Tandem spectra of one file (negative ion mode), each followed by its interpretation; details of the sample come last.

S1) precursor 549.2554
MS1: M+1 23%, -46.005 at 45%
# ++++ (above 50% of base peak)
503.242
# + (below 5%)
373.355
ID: Best ion formula, uncertain: C25H41O13-. A better scan would help confirm this. Much of the strong signal is not assigned to this ion. Retention time: 2702 s. Collision energy 35.

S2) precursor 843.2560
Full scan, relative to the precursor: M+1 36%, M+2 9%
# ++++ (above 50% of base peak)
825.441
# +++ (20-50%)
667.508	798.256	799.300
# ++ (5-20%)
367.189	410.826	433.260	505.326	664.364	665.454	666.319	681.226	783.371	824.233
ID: Best ion formula, uncertain: C37H47O22-. Much of the strong signal is not assigned to this ion. Retention time: 2737 s. Collision energy 35.

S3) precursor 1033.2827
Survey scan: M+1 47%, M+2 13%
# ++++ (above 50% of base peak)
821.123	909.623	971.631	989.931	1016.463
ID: Best ion formula, uncertain: C47H53O26-. A better scan would help confirm this. Much of the strong signal is not assigned to this ion. Retention time: 2755 s. Collision energy 35.

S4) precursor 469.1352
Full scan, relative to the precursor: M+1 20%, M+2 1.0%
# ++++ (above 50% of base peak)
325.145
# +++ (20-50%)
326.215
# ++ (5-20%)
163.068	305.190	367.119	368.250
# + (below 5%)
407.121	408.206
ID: C21H25O12-; most likely C21H26O12 as [M-H]-. No structure assigned. A better scan would help confirm this. Retention time: 2748 s. Collision energy 35.

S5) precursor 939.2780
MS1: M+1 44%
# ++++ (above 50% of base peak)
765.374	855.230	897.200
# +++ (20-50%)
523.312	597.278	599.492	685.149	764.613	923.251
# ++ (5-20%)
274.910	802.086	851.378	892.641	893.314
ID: Best ion formula, uncertain: C42H51O24-. A better scan would help confirm this. Much of the strong signal is not assigned to this ion. Retention time: 2750 s. Collision energy 35.

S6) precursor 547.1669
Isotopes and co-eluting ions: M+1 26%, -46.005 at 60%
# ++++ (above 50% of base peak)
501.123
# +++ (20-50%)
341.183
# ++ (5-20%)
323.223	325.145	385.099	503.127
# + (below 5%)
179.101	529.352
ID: Best ion formula, uncertain: C23H31O15-. A better scan would help confirm this. Retention time: 2728 s. Collision energy 35.
Peak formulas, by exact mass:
- 325.145 = C20H21O4-
- 385.099 = C13H21O13-
- 501.123 = C21H25O14- (C2H6O lost)

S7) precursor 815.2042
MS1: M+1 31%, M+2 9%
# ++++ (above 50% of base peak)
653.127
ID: Best ion formula, uncertain: C38H39O20-. A better scan would help confirm this. Retention time: 2698 s. Collision energy 35.

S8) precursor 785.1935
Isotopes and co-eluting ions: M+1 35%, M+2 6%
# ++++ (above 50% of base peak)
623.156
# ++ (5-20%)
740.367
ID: C37H37O19-; most likely C37H38O19 as [M-H]-. No structure assigned. A better scan would help confirm this. Retention time: 2695 s. Collision energy 35.
Peak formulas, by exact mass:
- 623.156 = C35H27O11-

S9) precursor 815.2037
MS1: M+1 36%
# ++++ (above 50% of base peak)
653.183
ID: Best ion formula, uncertain: C38H39O20-. A better scan would help confirm this. Retention time: 2730 s. Collision energy 35.

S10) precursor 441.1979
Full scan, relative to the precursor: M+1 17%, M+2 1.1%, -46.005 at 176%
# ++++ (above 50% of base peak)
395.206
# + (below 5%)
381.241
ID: Best ion formula, uncertain: C18H33O12-. A better scan would help confirm this. Much of the strong signal is not assigned to this ion. Retention time: 2723 s. Collision energy 35.

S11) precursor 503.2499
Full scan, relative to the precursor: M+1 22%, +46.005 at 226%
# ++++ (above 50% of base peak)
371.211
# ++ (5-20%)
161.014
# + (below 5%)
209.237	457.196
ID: Best ion formula, uncertain: C24H39O11-. Another ion of the same compound would help confirm this. Retention time: 2705 s. Collision energy 35.

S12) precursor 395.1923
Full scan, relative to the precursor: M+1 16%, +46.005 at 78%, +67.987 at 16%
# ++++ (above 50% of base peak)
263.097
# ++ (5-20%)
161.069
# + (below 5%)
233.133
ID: Best ion formula, uncertain: C17H31O10-. Another ion of the same compound would help confirm this. Retention time: 2721 s. Collision energy 35.

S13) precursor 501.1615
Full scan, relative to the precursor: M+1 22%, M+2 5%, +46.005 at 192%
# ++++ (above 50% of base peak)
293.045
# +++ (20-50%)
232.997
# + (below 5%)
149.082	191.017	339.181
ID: Best ion formula, uncertain: C22H29O13-. Another ion of the same compound would help confirm this. Much of the strong signal is not assigned to this ion. Retention time: 2730 s. Collision energy 35.

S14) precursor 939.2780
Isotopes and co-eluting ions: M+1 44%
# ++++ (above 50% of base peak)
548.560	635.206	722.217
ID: Best ion formula, uncertain: C42H51O24-. A better scan would help confirm this. Retention time: 2749 s. Collision energy 35.

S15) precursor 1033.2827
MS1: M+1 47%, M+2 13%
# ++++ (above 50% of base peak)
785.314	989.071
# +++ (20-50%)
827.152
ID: Best ion formula, uncertain: C47H53O26-. A better scan would help confirm this. Retention time: 2754 s. Collision energy 35.

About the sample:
Listed for the study as a whole: Petroselinum crispum, blank sample
MS platform: LTQ-FT (Thermo Fisher Scientific)
Sample: tissue: shoot; treatment: greenhouse grown, 34S labeled; organism: Petroselinum crispum
Data set: LC-MS analysis of parsley
Repository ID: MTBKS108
